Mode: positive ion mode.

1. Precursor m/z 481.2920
- 319.1883 ... 999
- 203.0306 ... 995 "C9H8NaO4+"
- 46.0647 ... 980
- 355.2214 ... 946 "C21H32NaO3+ (loss of C7H10O2)"
- 299.1280 ... 940 "C18H19O4+ (loss of C10H23NaO)"
- 481.2930 ... 907 "C28H42NaO5+ (precursor)"
- 59.0599 ... 827
- 238.1067 ... 671
- 200.0776 ... 613
- 124.0739 ... 366
ID: Ion formula probably C28H42NaO5+. This scan alone may not settle the call. Observed at 15.1 min.
Candidates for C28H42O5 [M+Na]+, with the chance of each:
- Chaxine B, CC(C)C(C)C=CC(C)C1CCC2C(=CC(=O)OC3(C)CCC(O)CC3=O)C(=O)CCC21C (0.26)
- none of these (0.74)

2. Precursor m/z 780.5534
- 146.9815 ... 999 "C2H5NaO4P+"
- 597.4821 ... 721
- 575.5014 ... 372
- 86.0951 ... 247
- 71.0830 ... 105
- 109.0978 ... 102
- 721.4772 ... 75 "C39H71NaO8P+ (loss of C3H9N)"
- 633.5666 ... 61
- 483.3074 ... 60 "C23H48O8P+"
- 642.6293 ... 58
ID: C42H80NNaO8P+; most likely C42H80NO8P as [M+Na]+. No structure assigned. Observed at 15.2 min.

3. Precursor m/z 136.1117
- 106.0637 ... 999
- 79.0533 ... 793 "C6H7+ (loss of C3H7N)"
- 120.0800 ... 705 "C8H10N+ (loss of CH4)"
- 77.0375 ... 610 "C6H5+ (loss of C3H9N)"
- 51.0218 ... 449 "C4H3+ (loss of C5H11N)"
- 105.0578 ... 410
- 118.0645 ... 358
- 93.0561 ... 318 "C6H7N+•"
- 53.0373 ... 295
- 121.0875 ... 259 "C8H11N+•"
ID: Ion formula C9H14N+; adduct and structure open. Observed at 15.7 min.

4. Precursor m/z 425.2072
- 383.1601 ... 999 "C21H23N2O5+ (loss of C3H6)"
- 182.0801 ... 379 "C9H12NO3+"
- 59.0598 ... 140 "C2H7N2+"
- 384.1679 ... 115 "C21H24N2O5+•"
- 221.1130 ... 105 "C8H17N2O5+"
- 425.2103 ... 96 "C24H29N2O5+ (precursor)"
- 182.2007 ... 39
- 182.1077 ... 28
- 384.3098 ... 25
- 221.1539 ... 13
ID: Ion formula probably C24H29N2O5+. This scan alone may not settle the call. Observed at 16.6 min.

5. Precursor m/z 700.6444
- 282.2791 ... 999 "C18H36NO+"
- 60.0443 ... 752 "C2H6NO+"
- 300.2908 ... 537 "C18H38NO2+"
- 264.2674 ... 486 "C18H34N+"
- 57.0698 ... 370 "C4H9+"
- 252.2670 ... 347 "C17H34N+"
- 265.2546 ... 291
- 83.0856 ... 269 "C6H11+"
- 123.1164 ... 180 "C9H15+"
- 135.1161 ... 170 "C10H15+"
ID: Tentatively the lipid Cer 42:0;O5 (C42H85NO6, [M+H]+). Observed at 16.1 min.

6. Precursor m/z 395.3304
- 69.0700 ... 999 "C5H9+"
- 337.2867 ... 582 "C25H37+ (loss of C3H6O)"
- 57.0694 ... 540 "C4H9+"
- 97.0652 ... 539 "C6H9O+"
- 395.3290 ... 482 "C28H43O+ (precursor)"
- 211.1463 ... 469 "C16H19+ (loss of C12H24O)"
- 187.1466 ... 418 "C14H19+"
- 119.0846 ... 408 "C9H11+"
- 213.1638 ... 312 "C16H21+ (loss of C12H22O)"
- 83.0486 ... 305 "C5H7O+"
ID: C28H43O+; most likely C28H42O as [M+H]+. No structure assigned. Likely class: Steroids and steroid derivatives. Observed at 15.3 min.
Candidates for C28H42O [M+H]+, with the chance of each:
- CC(C)C(C)C=CC(C)C1CCC2C3C=CC4=CC(=O)CCC4(C)C3CCC12C (0.32)
- CC(C)C(C)C=CC(C)C1CCC2C1CCC1C3(C)CCC(=O)C=C3C=CC21C (0.10)
- none of these (0.58)

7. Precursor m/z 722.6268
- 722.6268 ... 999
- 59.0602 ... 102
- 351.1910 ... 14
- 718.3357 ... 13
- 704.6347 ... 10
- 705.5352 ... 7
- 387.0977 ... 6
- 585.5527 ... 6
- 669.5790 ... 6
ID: Ion formula C42H85NNaO6+; adduct and structure open. Another ion of the same compound would help confirm this. Observed at 16.2 min.

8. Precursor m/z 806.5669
- 806.5672 ... 999 "C44H82NNaO8P+ (precursor)"
- 747.4916 ... 177 "C41H73NaO8P+ (loss of C3H9N)"
- 623.4996 ... 121
- 86.0958 ... 42 "C5H12N+"
- 146.9815 ... 38 "C2H5NaO4P+"
- 624.5027 ... 20
- 804.5490 ... 16
- 601.5203 ... 16
- 163.1471 ... 15 "C12H19+"
- 133.0983 ... 13
ID: Probably PC 36:3, C44H82NO8P, as [M+Na]+. Observed at 15.3 min.

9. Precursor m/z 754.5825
- 276.2690 ... 999 "C19H34N+"
- 280.2633 ... 443 "C18H34NO+"
- 538.4995 ... 218
- 294.2798 ... 180 "C19H36NO+"
- 259.2417 ... 123 "C19H31+"
- 376.3213 ... 118 "C24H42NO2+"
- 510.5020 ... 108 "C36H64N+"
- 121.1009 ... 108 "C9H13+"
- 83.0858 ... 102 "C6H11+"
- 556.5089 ... 100 "C37H66NO2+ (loss of C6H14O7)"
ID: C43H80NO9+; most likely C43H79NO9 as [M+H]+. No structure assigned. Observed at 14.9 min.

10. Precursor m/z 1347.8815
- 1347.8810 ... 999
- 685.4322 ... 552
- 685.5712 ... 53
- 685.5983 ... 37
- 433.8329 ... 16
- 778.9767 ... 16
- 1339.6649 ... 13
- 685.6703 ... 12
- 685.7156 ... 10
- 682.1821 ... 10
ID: Ion formula probably C84H126NaO8P2+. Another ion of the same compound would help confirm this. Observed at 16.3 min.

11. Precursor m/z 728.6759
- 728.6786 ... 999 "C44H90NO6+ (precursor)"
- 710.6658 ... 617 "C44H88NO5+ (loss of H2O)"
- 60.0449 ... 199 "C2H6NO+"
- 124.0870 ... 136
- 328.3171 ... 128
- 105.9057 ... 111
- 674.6387 ... 101 "C44H84NO3+ (loss of 3 H2O)"
- 687.4474 ... 99
- 692.6606 ... 96
- 426.1639 ... 81
ID: Tentatively the lipid Cer 44:0;O5 (C44H89NO6, [M+H]+). Observed at 16.4 min.

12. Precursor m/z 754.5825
- 276.2683 ... 999 "C19H34N+"
- 280.2636 ... 304 "C18H34NO+"
- 538.4996 ... 300
- 95.0850 ... 192 "C7H11+"
- 81.0702 ... 147 "C6H9+"
- 259.2416 ... 141 "C19H31+"
- 294.2790 ... 140 "C19H36NO+"
- 526.4994 ... 138 "C36H64NO+"
- 69.0692 ... 111 "C5H9+"
- 147.1167 ... 86 "C11H15+"
ID: C43H80NO9+; most likely C43H79NO9 as [M+H]+. No structure assigned. Observed at 15.0 min.

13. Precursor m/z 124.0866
- 42.0334 ... 999 "C2H4N+ (loss of C4H6N2)"
- 66.0327 ... 219 "C4H4N+ (loss of C2H6N2)"
- 65.0385 ... 72 "C5H5+ (loss of CH5N3)"
- 41.0252 ... 55
- 83.0602 ... 36
- 42.0624 ... 19
ID: C6H10N3+; most likely C6H9N3 as [M+H]+. No structure assigned. Observed at 16.6 min.
Candidates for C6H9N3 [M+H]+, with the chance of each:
- 2,4,6-trimethyl-1,3,5-triazine, Cc1nc(C)nc(C)n1 (0.23)
- none of these (0.77)

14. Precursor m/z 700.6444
- 682.6332 ... 999 "C42H84NO5+ (loss of H2O)"
- 700.6447 ... 546 "C42H86NO6+ (precursor)"
- 282.2793 ... 290 "C18H36NO+"
- 664.6234 ... 272 "C42H82NO4+ (loss of 2 H2O)"
- 60.0442 ... 166 "C2H6NO+"
- 646.6202 ... 91
- 95.0847 ... 90 "C7H11+"
- 442.3857 ... 82 "C26H52NO4+"
- 424.3774 ... 59
- 83.0684 ... 58
ID: Tentatively the lipid Cer 42:0;O5 (C42H85NO6, [M+H]+). Observed at 16.1 min.

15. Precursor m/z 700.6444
- 682.6341 ... 999 "C42H84NO5+ (loss of H2O)"
- 700.6443 ... 614 "C42H86NO6+ (precursor)"
- 664.6228 ... 143 "C42H82NO4+ (loss of 2 H2O)"
- 282.2804 ... 139
- 634.6107 ... 50 "C41H80NO3+ (loss of CH6O3)"
- 300.2901 ... 48 "C18H38NO2+"
- 60.0438 ... 43 "C2H6NO+"
- 472.3947 ... 42
- 264.2690 ... 40 "C18H34N+"
- 441.3206 ... 37
ID: Tentatively the lipid Cer 42:0;O5 (C42H85NO6, [M+H]+). Observed at 16.2 min.

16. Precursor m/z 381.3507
- 55.0538 ... 999 "C4H7+"
- 109.1011 ... 772 "C8H13+"
- 81.0693 ... 723 "C6H9+"
- 97.1008 ... 697 "C7H13+"
- 69.0703 ... 634 "C5H9+"
- 119.0846 ... 616 "C9H11+"
- 41.0386 ... 610 "C3H5+"
- 83.0867 ... 472
- 95.0851 ... 442 "C7H11+"
- 131.0844 ... 432 "C10H11+"
ID: Ion formula probably C28H45+. This scan alone may not settle the call. Observed at 15.2 min.

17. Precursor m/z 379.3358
- 69.0697 ... 999 "C5H9+"
- 55.0539 ... 241 "C4H7+"
- 57.0697 ... 231 "C4H9+"
- 81.0696 ... 180 "C6H9+"
- 105.0692 ... 171 "C8H9+"
- 83.0852 ... 132 "C6H11+"
- 145.1005 ... 123 "C11H13+"
- 41.0378 ... 115 "C3H5+"
- 67.0539 ... 113 "C5H7+"
- 159.1162 ... 112 "C12H15+"
ID: Ion formula C28H43+; adduct and structure open. Likely class: Steroids and steroid derivatives. This scan alone may not settle the call. Observed at 15.0 min.
Candidates, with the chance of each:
- Ergosterol, CC(C)C(C)C=CC(C)C1CCC2C3=CC=C4CC(O)CCC4(C)C3CCC21C as [M+H-H2O]+ (0.23)
- CC(C)C(C)C=CC(C)C1CCC2C3C(O)C=C4CC(O)CCC4(C)C3CCC12C as [M+H-2H2O]+ (0.07)
- CC1=C(C=CC2=CCCC3(C)C2CCC3C(C)C=CC(C)C(C)C)CC(O)CC1 as [M+H-H2O]+ (0.04)
- ergosta-7,22-diene-3beta,6beta-diol, CC(C)C(C)C=CC(C)C1CCC2C3=CC(O)C4CC(O)CCC4(C)C3CCC21C as [M+H-2H2O]+ (0.03)
- none of these (0.63)

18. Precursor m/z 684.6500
- 60.0450 ... 999 "C2H6NO+"
- 264.2688 ... 489 "C18H34N+"
- 282.2784 ... 400 "C18H36NO+"
- 265.2544 ... 330
- 79.0536 ... 236 "C6H7+"
- 378.3664 ... 211
- 62.9819 ... 190
- 300.2850 ... 170
- 56.0497 ... 132 "C3H6N+"
- 365.1939 ... 122
ID: Tentatively the lipid Cer 42:0;O4 (C42H85NO5, [M+H]+). Observed at 16.5 min.

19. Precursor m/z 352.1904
- 216.0657 ... 999 "C12H10NO3+ (loss of C10H16)"
- 199.0626 ... 648 "C12H9NO2+•"
- 198.0553 ... 428 "C12H8NO2+ (loss of C10H18O)"
- 171.0679 ... 394 "C11H9NO+•"
- 230.0810 ... 358 "C13H12NO3+ (loss of C9H14)"
- 226.0865 ... 228 "C14H12NO2+ (loss of C8H14O)"
- 81.0698 ... 194 "C6H9+"
- 105.0683 ... 173
- 170.0590 ... 146 "C11H8NO+ (loss of C11H18O2)"
- 212.0700 ... 144 "C13H10NO2+ (loss of C9H16O)"
ID: Ion formula probably C22H26NO3+. Observed at 14.8 min.

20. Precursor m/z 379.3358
- 69.0687 ... 999 "C5H9+"
- 145.1013 ... 941 "C11H13+"
- 159.1158 ... 912 "C12H15+"
- 81.0697 ... 782 "C6H9+"
- 105.0708 ... 637
- 41.0374 ... 613
- 129.0699 ... 433 "C10H9+"
- 79.0530 ... 370 "C6H7+"
- 117.0707 ... 370
- 147.1152 ... 361
ID: Ion formula probably C28H43+. This scan alone may not settle the call. Observed at 14.8 min.

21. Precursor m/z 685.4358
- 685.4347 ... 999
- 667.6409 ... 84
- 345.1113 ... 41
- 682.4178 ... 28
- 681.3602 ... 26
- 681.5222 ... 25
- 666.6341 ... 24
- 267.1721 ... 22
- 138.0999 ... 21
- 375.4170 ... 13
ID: Ion formula probably C42H63NaO4P+. Another ion of the same compound would help confirm this. Observed at 16.3 min.

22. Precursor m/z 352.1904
- 199.0629 ... 999 "C12H9NO2+•"
- 216.0650 ... 705 "C12H10NO3+ (loss of C10H16)"
- 198.0529 ... 598
- 212.0688 ... 360 "C13H10NO2+ (loss of C9H16O)"
- 95.0856 ... 319 "C7H11+"
- 115.0531 ... 256 "C9H7+"
- 171.0660 ... 250
- 67.0543 ... 228 "C5H7+"
- 225.0785 ... 126 "C14H11NO2+•"
- 134.0936 ... 124
ID: Ion formula probably C22H26NO3+. Observed at 15.3 min.

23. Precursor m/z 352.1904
- 216.0654 ... 999 "C12H10NO3+ (loss of C10H16)"
- 199.0614 ... 888 "C12H9NO2+•"
- 171.0672 ... 594 "C11H9NO+•"
- 200.0693 ... 574 "C12H10NO2+ (loss of C10H16O)"
- 226.0854 ... 573 "C14H12NO2+ (loss of C8H14O)"
- 212.0680 ... 539
- 198.0522 ... 477
- 81.0695 ... 456 "C6H9+"
- 224.0705 ... 361 "C14H10NO2+ (loss of C8H16O)"
- 93.0698 ... 320 "C7H9+"
ID: Ion formula probably C22H26NO3+. Observed at 15.2 min.

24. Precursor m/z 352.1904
- 216.0655 ... 999 "C12H10NO3+ (loss of C10H16)"
- 199.0624 ... 781 "C12H9NO2+•"
- 212.0714 ... 680 "C13H10NO2+ (loss of C9H16O)"
- 198.0550 ... 605 "C12H8NO2+ (loss of C10H18O)"
- 171.0668 ... 603 "C11H9NO+•"
- 81.0699 ... 219 "C6H9+"
- 55.0536 ... 216 "C4H7+"
- 200.0666 ... 206
- 67.0535 ... 172 "C5H7+"
- 238.0853 ... 127 "C15H12NO2+ (loss of C7H14O)"
ID: Ion formula probably C22H26NO3+. Observed at 14.8 min.

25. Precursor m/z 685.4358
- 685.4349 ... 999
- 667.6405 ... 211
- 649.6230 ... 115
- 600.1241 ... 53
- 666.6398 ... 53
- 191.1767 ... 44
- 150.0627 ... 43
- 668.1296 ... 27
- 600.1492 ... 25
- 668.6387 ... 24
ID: Ion formula C42H63NaO4P+; adduct and structure open. Another ion of the same compound would help confirm this. Observed at 16.3 min.

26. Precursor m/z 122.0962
- 122.0959 ... 999 "C8H12N+ (precursor)"
- 79.0528 ... 172
- 53.0377 ... 106 "C4H5+ (loss of C4H7N)"
- 81.0687 ... 60 "C6H9+ (loss of C2H3N)"
- 107.0721 ... 57 "C7H9N+•"
- 41.0375 ... 48 "C3H5+ (loss of C5H7N)"
- 106.0652 ... 35 "C7H8N+ (loss of CH4)"
- 82.0649 ... 18 "C5H8N+ (loss of C3H4)"
- 66.0450 ... 13
- 80.8980 ... 7
ID: Ion formula C8H12N+; adduct and structure open. Observed at 16.5 min.

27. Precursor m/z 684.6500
- 60.0441 ... 999 "C2H6NO+"
- 282.2800 ... 937 "C18H36NO+"
- 300.2882 ... 468 "C18H38NO2+"
- 264.2675 ... 235 "C18H34N+"
- 254.2822 ... 225 "C17H36N+"
- 111.1149 ... 170
- 55.0535 ... 169 "C4H7+"
- 83.0853 ... 166 "C6H11+"
- 71.0844 ... 158 "C5H11+"
- 79.0532 ... 134 "C6H7+"
ID: Probably Cer 42:0;O4, C42H85NO5, as [M+H]+. Observed at 16.5 min.

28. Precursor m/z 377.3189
- 69.0699 ... 999 "C5H9+"
- 57.0692 ... 426 "C4H9+"
- 377.3191 ... 339 "C28H41+ (precursor)"
- 83.0859 ... 282 "C6H11+"
- 251.1794 ... 197 "C19H23+ (loss of C9H18)"
- 239.1786 ... 192 "C18H23+ (loss of C10H18)"
- 215.1800 ... 156 "C16H23+ (loss of C12H18)"
- 157.1012 ... 137 "C12H13+"
- 71.0862 ... 133 "C5H11+"
- 221.1134 ... 123
ID: C28H41+; most likely C28H44O2 as [M+H-2H2O]+. No structure assigned. Observed at 14.8 min.
Candidates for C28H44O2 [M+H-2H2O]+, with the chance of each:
- 5,6-Epoxyergosterol, CC(C)C(C)C=CC(C)C1CCC2C3=CC4OC45CC(O)CCC5(C)C3CCC21C (0.09)
- CC(C)C(C)C=CC(C)C1CCC2C3=CCC4(O)CC(O)CCC4(C)C3=CCC21C (in silico) (0.04)
- CC(C)C(C)C=CC(C)C1CCC2C3=CC(O)C4=CC(O)CCC4(C)C3CCC21C (in silico) (0.04)
- none of these (0.83)

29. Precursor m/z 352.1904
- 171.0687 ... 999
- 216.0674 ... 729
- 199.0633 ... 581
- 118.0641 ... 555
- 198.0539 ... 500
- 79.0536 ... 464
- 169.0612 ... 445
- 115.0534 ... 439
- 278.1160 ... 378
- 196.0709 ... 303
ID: Ion formula probably C22H26NO3+. This scan alone may not settle the call. Observed at 16.0 min.

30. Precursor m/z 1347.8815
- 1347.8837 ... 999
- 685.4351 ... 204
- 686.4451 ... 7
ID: Ion formula C84H126NaO8P2+; adduct and structure open. Another ion of the same compound would help confirm this. Observed at 16.2 min.

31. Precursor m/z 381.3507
- 159.1162 ... 999 "C12H15+"
- 381.3517 ... 502 "C28H45+ (precursor)"
- 71.0848 ... 339 "C5H11+"
- 95.0848 ... 241 "C7H11+"
- 185.1322 ... 223 "C14H17+ (loss of C14H28)"
- 69.0693 ... 221 "C5H9+"
- 201.1643 ... 221 "C15H21+ (loss of C13H24)"
- 145.1008 ... 181 "C11H13+"
- 109.1001 ... 175 "C8H13+"
- 135.1160 ... 161 "C10H15+"
ID: Ion formula probably C28H45+. Observed at 15.2 min.

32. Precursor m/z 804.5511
- 804.5526 ... 999 "C44H80NNaO8P+ (precursor)"
- 745.4800 ... 154 "C41H71NaO8P+ (loss of C3H9N)"
- 621.4861 ... 109
- 146.9804 ... 40 "C2H5NaO4P+"
- 86.0960 ... 16 "C5H12N+"
- 95.0843 ... 7 "C7H11+"
- 623.5044 ... 7 "C41H67O4+ (loss of C3H13NNaO4P)"
ID: C44H80NNaO8P+; most likely C44H80NO8P as [M+Na]+. No structure assigned. Observed at 14.9 min.

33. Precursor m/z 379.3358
- 379.3349 ... 999 "C28H43+ (precursor)"
- 69.0698 ... 785 "C5H9+"
- 309.2566 ... 328 "C23H33+ (loss of C5H10)"
- 57.0693 ... 324 "C4H9+"
- 125.1317 ... 313 "C9H17+"
- 159.1160 ... 296 "C12H15+"
- 253.1940 ... 225 "C19H25+ (loss of C9H18)"
- 83.0848 ... 216 "C6H11+"
- 239.1785 ... 190 "C18H23+ (loss of C10H20)"
- 145.1007 ... 139 "C11H13+"
ID: [M+H-H2O]+ of C28H44O; probably Ergosterol, CC(C)C(C)C=CC(C)C1CCC2C3=CC=C4CC(O)CCC4(C)C3CCC21C or a near isomer. Likely class: Steroids and steroid derivatives. Observed at 15.1 min.
Candidates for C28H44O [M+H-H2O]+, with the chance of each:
- Ergosterol, CC(C)C(C)C=CC(C)C1CCC2C3=CC=C4CC(O)CCC4(C)C3CCC21C (0.34)
- none of these (0.66)

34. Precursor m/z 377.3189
- 377.3202 ... 999 "C28H41+ (precursor)"
- 251.1781 ... 223 "C19H23+ (loss of C9H18)"
- 81.0696 ... 152 "C6H9+"
- 209.1311 ... 151 "C16H17+ (loss of C12H24)"
- 83.0856 ... 120 "C6H11+"
- 265.1942 ... 120 "C20H25+ (loss of C8H16)"
- 107.0840 ... 95
- 131.0837 ... 87
- 115.0761 ... 67
- 307.2392 ... 65
ID: Ion formula probably C28H41+. Observed at 14.8 min.

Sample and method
Species: Aspergillus section Flavi
MS platform: Agilent Quadrupole Time-of-Flight LC/MS
Study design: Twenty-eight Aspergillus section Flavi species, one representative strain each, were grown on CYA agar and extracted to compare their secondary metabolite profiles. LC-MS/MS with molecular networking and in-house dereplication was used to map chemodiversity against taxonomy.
Sample: time: 7 days; extract: isopropanol:ethyl acetate (1:3) with 1% formic acid; material: agar culture plugs; medium: Czapek yeast agar (CYA)
Study: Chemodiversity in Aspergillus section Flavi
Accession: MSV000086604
